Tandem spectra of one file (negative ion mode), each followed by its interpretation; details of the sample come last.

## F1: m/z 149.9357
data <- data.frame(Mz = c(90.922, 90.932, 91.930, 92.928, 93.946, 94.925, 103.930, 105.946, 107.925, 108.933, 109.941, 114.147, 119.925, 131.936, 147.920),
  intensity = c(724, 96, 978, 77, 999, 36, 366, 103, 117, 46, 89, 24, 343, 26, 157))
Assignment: Likely inorganic or metal-containing ion. RT = 3.1 min CE 21.5.

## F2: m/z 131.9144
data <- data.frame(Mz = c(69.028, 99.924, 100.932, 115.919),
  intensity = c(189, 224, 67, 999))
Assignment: Likely inorganic or metal-containing ion. This scan alone may not settle the call. RT = 3.1 min CE 21.5.

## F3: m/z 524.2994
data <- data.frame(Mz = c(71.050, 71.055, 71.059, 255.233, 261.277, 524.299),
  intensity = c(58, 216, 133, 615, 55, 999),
  label = c("C4H7O-", NA, NA, "C16H31O2-", NA, "C24H47NO9P- (precursor)"))
Assignment: Composition C24H47NO9P-; not identified further. Likely class: Glycerophospholipids. This scan alone may not settle the call. RT = 3.1 min CE 21.5.

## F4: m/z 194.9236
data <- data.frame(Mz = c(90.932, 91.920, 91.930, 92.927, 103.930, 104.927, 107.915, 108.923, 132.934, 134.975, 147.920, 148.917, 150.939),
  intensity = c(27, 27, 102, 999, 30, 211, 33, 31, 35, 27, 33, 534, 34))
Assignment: Likely inorganic or metal-containing ion. RT = 3.1 min CE 21.5.

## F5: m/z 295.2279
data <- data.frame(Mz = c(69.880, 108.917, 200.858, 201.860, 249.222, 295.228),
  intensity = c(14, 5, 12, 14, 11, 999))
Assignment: Ion formula probably C18H31O3-. RT = 3.1 min CE 21.5.

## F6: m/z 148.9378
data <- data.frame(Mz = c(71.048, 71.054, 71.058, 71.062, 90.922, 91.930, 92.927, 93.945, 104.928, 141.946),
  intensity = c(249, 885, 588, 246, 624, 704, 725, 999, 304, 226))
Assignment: Likely inorganic or metal-containing ion. The spectrum may be mixed. RT = 3.1 min CE 21.5.

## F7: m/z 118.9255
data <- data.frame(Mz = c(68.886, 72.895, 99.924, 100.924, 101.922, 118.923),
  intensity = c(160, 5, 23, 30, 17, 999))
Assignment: Likely inorganic or metal-containing ion. This scan alone may not settle the call. RT = 3.1 min CE 21.5.

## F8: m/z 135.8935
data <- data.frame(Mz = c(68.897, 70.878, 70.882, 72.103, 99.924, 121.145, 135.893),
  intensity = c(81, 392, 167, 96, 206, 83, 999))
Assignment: Likely inorganic or metal-containing ion. RT = 3.1 min CE 21.5.

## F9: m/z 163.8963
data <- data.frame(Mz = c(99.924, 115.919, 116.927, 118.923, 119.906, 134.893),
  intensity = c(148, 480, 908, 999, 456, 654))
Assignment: Likely inorganic or metal-containing ion. RT = 3.2 min CE 21.5.

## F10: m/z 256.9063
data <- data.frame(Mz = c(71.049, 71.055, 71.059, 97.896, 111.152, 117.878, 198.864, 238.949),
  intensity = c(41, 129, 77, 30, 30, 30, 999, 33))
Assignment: Likely inorganic or metal-containing ion. RT = 3.2 min CE 21.5.

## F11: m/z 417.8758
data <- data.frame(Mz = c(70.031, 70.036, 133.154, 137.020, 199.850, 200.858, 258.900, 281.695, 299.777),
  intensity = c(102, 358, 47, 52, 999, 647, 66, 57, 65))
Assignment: Likely inorganic or metal-containing ion. RT = 3.2 min CE 21.5.

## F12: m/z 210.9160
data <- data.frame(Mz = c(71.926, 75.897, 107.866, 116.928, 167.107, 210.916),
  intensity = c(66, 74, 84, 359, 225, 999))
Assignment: Likely inorganic or metal-containing ion. RT = 3.2 min CE 21.5.

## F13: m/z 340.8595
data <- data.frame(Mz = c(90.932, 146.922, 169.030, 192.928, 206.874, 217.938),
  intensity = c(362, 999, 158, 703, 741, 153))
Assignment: Likely inorganic or metal-containing ion. RT = 3.2 min CE 21.5.

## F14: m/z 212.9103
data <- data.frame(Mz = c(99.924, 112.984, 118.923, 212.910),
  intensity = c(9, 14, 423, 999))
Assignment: Likely inorganic or metal-containing ion. RT = 3.2 min CE 21.5.

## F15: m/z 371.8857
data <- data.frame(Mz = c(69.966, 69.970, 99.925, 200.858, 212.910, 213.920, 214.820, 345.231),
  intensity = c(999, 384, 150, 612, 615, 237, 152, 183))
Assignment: Likely inorganic or metal-containing ion. RT = 3.2 min CE 21.5.

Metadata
Source: Solanum lycopersicum
Instrument: Thermo Q Exactive Plus Orbitrap
Preparation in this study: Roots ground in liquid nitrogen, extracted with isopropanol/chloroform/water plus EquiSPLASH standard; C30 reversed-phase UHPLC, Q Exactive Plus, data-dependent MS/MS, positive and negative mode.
This injection: material: roots; extract: isopropanol/chloroform/methanol lipid extraction; method: C30 reversed phase, negative mode; treatment: control (no waterlogging); strain: Moneymaker
Dataset: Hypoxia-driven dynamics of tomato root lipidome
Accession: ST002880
